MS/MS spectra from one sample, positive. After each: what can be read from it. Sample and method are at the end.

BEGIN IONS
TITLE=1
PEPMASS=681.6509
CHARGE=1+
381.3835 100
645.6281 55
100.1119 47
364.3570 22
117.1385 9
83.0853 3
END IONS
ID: Tentatively CCCCCCC(O)CCCCCCCCCCC(=O)NCCCCCCNC(=O)CCCCCCCCCCC(O)CCCCCC or a related isomer (C42H84N2O4, [M+H]+). Likely class: Fatty Acyls. Eluted at 653 s.
Ranked candidates for C42H84N2O4 [M+H]+: CCCCCCC(O)CCCCCCCCCCC(=O)NCCCCCCNC(=O)CCCCCCCCCCC(O)CCCCCC (0.51); other (0.49)
Assigned peaks: 100.1119 C6H14N+; 117.1385 C6H17N2+; 364.3570 C24H46NO+; 381.3835 C24H49N2O+; 645.6281 C42H81N2O2+

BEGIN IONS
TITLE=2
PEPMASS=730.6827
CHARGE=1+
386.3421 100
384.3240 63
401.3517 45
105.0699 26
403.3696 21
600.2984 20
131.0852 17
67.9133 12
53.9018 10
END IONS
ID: Fragments with one fitting formula: 131.0852 C10H11+, 105.0699 C8H9+. Candidate ion formulas, none certain: C44H93NO4P+ (score 0.43, explains 78%); C46H88N3O3+ (score 0.14, explains 78%). Eluted at 654 s.

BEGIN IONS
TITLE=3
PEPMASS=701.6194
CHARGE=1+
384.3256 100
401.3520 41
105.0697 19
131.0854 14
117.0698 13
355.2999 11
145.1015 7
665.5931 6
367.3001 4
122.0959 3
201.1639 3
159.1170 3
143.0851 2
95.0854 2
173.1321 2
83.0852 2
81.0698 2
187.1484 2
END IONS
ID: Tentatively CCCCCCC(O)CCCCCCCCCCC(=O)NCc1cccc(CNC(=O)CCCCCCCCCCC(O)CCCCCC)c1 or a related isomer (C44H80N2O4, [M+H]+). Eluted at 656 s.
Ranked candidates for C44H80N2O4 [M+H]+: CCCCCCC(O)CCCCCCCCCCC(=O)NCc1cccc(CNC(=O)CCCCCCCCCCC(O)CCCCCC)c1 (0.54); other (0.46)
Assigned peaks: 105.0697 C8H9+; 117.0698 C9H9+; 131.0854 C10H11+; 145.1015 C11H13+; 355.2999 C25H39O+; 367.3001 C26H39O+; 384.3256 C26H42NO+; 401.3520 C26H45N2O+

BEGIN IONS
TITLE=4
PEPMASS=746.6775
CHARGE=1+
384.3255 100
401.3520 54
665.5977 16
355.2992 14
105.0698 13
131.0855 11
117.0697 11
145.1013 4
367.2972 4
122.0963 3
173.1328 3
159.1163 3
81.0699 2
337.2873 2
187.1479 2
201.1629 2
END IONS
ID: Fragments with one fitting formula: 131.0855 C10H11+, 117.0697 C9H9+, 105.0698 C8H9+. Candidate ion formulas, none certain: C44H93NO5P+ (score 0.14, explains 100%). Eluted at 657 s.

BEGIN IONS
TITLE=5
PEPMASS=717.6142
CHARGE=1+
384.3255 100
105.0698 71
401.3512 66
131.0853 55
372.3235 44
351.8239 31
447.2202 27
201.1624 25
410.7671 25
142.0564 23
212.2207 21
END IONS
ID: Fragments with one fitting formula: 131.0853 C10H11+, 105.0698 C8H9+. Candidate ion formulas, none certain: C44H81N2O5+ (score 0.23, explains 64%). Eluted at 659 s.

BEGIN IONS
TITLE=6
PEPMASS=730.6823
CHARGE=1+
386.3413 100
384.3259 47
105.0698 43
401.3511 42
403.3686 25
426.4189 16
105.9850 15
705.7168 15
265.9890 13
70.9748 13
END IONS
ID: Fragments with one fitting formula: 105.0698 C8H9+. Candidate ion formulas, none certain: C46H88N3O3+ (score 0.17, explains 72%). Eluted at 660 s.

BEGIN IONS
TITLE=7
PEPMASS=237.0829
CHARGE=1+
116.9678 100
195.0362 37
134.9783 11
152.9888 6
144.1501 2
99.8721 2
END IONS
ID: Probably not a sample metabolite as such: calcium adduct ion, CaC8H21O3S+. Eluted at 661 s.

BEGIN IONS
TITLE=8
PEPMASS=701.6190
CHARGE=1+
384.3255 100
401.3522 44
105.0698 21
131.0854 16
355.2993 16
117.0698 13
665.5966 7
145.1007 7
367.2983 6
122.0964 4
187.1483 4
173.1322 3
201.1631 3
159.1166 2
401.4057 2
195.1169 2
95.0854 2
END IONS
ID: Tentatively CCCCCCC(O)CCCCCCCCCCC(=O)NCc1cccc(CNC(=O)CCCCCCCCCCC(O)CCCCCC)c1 or a related isomer (C44H80N2O4, [M+H]+). Eluted at 663 s.
Ranked candidates for C44H80N2O4 [M+H]+: CCCCCCC(O)CCCCCCCCCCC(=O)NCc1cccc(CNC(=O)CCCCCCCCCCC(O)CCCCCC)c1 (0.54); other (0.46)
Assigned peaks: 105.0698 C8H9+; 117.0698 C9H9+; 122.0964 C8H12N+; 131.0854 C10H11+; 145.1007 C11H13+; 355.2993 C25H39O+; 367.2983 C26H39O+; 384.3255 C26H42NO+; 401.3522 C26H45N2O+; 665.5966 C44H77N2O2+

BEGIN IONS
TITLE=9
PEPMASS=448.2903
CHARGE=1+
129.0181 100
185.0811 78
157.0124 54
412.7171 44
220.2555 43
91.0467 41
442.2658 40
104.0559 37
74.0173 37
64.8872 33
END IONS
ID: Tentative composition C22H42NO8+. Some main peaks are unassigned, so the spectrum may be mixed. Eluted at 663 s.

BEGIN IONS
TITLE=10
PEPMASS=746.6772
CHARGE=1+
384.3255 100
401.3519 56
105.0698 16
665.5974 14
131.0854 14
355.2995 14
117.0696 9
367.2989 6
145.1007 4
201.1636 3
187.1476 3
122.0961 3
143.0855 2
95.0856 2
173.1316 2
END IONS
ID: Fragments with one fitting formula: 131.0854 C10H11+, 117.0696 C9H9+, 105.0698 C8H9+. Candidate ion formulas, none certain: C46H88N3O4+ (score 0.26, explains 100%). Eluted at 663 s.

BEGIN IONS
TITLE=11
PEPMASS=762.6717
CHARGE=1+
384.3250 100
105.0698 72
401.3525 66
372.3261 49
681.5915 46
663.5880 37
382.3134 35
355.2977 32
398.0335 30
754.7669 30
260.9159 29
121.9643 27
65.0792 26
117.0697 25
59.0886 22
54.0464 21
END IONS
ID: Fragments with one fitting formula: 117.0697 C9H9+, 105.0698 C8H9+. Eluted at 664 s.

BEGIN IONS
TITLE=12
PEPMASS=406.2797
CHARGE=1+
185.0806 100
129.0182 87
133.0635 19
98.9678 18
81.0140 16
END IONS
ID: Ion C20H40NO7+, likely [M+NH4]+ of C20H36O7; structure open. Likely class: Carboxylic acids and derivatives. A better scan would help confirm this. Eluted at 665 s.
Ranked candidates for C20H36O7 [M+NH4]+: CCCCCCOC(=O)C(O)(CC(=O)OCCCC)CC(=O)OCCCC (0.25); CCCCCCOC(=O)CC(O)(CC(=O)OCCCC)C(=O)OCCCC (in silico) (0.13); tributyl 2-ethoxypropane-1,2,3-tricarboxylate, CCCCOC(=O)CC(CC(=O)OCCCC)(OCC)C(=O)OCCCC (0.03); other (0.59)
Assigned peaks: 129.0182 C5H5O4+; 185.0806 C9H13O4+

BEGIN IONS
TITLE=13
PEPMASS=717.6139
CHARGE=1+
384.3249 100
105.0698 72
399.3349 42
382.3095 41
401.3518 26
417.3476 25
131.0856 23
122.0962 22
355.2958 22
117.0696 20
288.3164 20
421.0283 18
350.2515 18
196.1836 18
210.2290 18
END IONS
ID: Fragments with one fitting formula: 131.0856 C10H11+, 122.0962 C8H12N+, 117.0696 C9H9+, 105.0698 C8H9+. Candidate ion formulas, none certain: C44H81N2O5+ (score 0.27, explains 74%). Eluted at 665 s.

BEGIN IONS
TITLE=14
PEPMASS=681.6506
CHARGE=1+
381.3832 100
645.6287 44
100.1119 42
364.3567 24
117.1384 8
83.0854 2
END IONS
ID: Tentatively CCCCCCC(O)CCCCCCCCCCC(=O)NCCCCCCNC(=O)CCCCCCCCCCC(O)CCCCCC or a related isomer (C42H84N2O4, [M+H]+). Eluted at 666 s.
Ranked candidates for C42H84N2O4 [M+H]+: CCCCCCC(O)CCCCCCCCCCC(=O)NCCCCCCNC(=O)CCCCCCCCCCC(O)CCCCCC (0.51); other (0.49)
Assigned peaks: 100.1119 C6H14N+; 117.1384 C6H17N2+; 364.3567 C24H46NO+; 381.3832 C24H49N2O+; 645.6287 C42H81N2O2+

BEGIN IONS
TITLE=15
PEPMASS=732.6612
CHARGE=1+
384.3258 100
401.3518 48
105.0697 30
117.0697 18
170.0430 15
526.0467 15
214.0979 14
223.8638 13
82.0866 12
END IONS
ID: Fragments with one fitting formula: 117.0697 C9H9+, 105.0697 C8H9+. Candidate ion formulas, none certain: C45H86N3O4+ (score 0.47, explains 67%). Eluted at 667 s.

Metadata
Organism: Homo sapiens
MS platform: Thermo Q Exactive Orbitrap
Preparation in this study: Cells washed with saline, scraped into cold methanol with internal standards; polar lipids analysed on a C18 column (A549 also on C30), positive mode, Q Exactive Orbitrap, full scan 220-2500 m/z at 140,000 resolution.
Method: reversed phase C30, positive mode
Material: lung cancer cells
Strain: A549
Genotype: wild type
Time: 24 hours
Dataset: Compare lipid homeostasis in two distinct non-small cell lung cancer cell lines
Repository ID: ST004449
